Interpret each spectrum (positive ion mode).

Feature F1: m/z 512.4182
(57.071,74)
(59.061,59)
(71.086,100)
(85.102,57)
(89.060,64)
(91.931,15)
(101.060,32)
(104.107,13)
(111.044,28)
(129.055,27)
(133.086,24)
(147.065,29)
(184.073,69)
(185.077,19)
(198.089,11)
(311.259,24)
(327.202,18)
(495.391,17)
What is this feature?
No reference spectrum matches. No formula scored well. Small ions: 104.107 C5H14NO+, 89.060 C4H9O2+, 85.102 C6H13+, 71.086 C5H11+, 59.061 C2H7N2+, 57.071 C4H9+. Often a marker: 89.060 (polyethylene glycol unit); isomers are possible. Eluted at 239 s.

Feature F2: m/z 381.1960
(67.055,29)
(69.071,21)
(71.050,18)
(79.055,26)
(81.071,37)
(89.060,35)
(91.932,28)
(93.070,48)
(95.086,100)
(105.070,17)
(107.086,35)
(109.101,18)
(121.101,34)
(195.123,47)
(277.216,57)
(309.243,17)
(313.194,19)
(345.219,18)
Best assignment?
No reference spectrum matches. No formula scored well. Small ions: 121.101 C9H13+, 109.101 C8H13+, 107.086 C8H11+, 105.070 C8H9+, 95.086 C7H11+, 93.070 C7H9+, 89.060 C4H9O2+, 81.071 C6H9+, 79.055 C6H7+, 69.071 C5H9+, 67.055 C5H7+. Often a marker: 89.060 (polyethylene glycol unit); isomers are possible. Eluted at 240 s.

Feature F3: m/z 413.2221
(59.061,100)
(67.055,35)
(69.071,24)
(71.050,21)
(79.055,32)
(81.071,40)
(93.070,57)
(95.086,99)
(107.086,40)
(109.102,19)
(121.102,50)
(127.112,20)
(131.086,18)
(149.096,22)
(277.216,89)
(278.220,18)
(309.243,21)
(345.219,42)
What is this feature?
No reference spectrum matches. No formula scored well. Small ions: 131.086 C10H11+, 121.102 C9H13+, 109.102 C8H13+, 107.086 C8H11+, 95.086 C7H11+, 93.070 C7H9+, 81.071 C6H9+, 79.055 C6H7+, 69.071 C5H9+, 67.055 C5H7+, 59.061 C2H7N2+. Eluted at 240 s.

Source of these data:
Sample origin: Homo sapiens
Acquired on: Q-Exactive
Preparation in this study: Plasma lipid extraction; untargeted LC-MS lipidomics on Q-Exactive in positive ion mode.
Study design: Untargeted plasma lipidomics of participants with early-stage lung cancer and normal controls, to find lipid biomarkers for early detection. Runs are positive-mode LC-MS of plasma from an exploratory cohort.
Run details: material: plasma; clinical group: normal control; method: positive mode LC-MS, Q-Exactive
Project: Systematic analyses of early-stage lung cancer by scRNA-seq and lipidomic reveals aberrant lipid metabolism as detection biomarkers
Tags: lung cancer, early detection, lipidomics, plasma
